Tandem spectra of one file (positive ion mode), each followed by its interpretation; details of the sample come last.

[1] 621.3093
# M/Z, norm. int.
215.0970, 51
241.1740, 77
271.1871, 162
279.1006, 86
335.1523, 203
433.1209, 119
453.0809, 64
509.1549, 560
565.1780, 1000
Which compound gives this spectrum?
The ion is C33H51O7P2+. This scan alone may not settle the call. Some main peaks are unassigned, so the spectrum may be mixed. Observed at 12.0 min.

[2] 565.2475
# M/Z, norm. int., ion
159.0804, 114, C11H11O+
175.0154, 43, C6H8O4P+
193.0414, 71, 
213.1639, 83, C16H21+
215.1431, 342, C15H19O+
223.0519, 682, C11H12O3P+
241.0626, 77, C11H14O4P+
243.1745, 82, C17H23O+
271.2057, 431, C19H27O+
279.1143, 605, C15H20O3P+
297.1247, 79, C15H22O4P+
335.1771, 229, C19H28O3P+
377.0913, 110, C15H23O7P2+
397.0600, 96, C17H19O7P2+
453.1225, 528, C21H27O7P2+
509.1855, 1000, C25H35O7P2+ (C4H8 lost)
565.2485, 384, C29H43O7P2+ (precursor)
Annotation?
Ion formula probably C29H43O7P2+. Observed at 12.0 min.

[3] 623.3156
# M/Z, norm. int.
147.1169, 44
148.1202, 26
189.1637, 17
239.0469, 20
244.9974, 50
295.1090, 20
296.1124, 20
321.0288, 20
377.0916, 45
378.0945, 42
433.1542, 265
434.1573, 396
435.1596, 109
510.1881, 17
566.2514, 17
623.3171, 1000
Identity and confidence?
Ion formula probably C33H51O7P2+. The selected precursor is its M+2 isotope peak. Observed at 12.1 min.

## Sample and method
Organism: Homo sapiens
MS platform: LTQ Velos ETD
Method: LC-MS/MS lipidomics positive mode
Clinical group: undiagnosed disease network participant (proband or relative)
Material: blood plasma
Project: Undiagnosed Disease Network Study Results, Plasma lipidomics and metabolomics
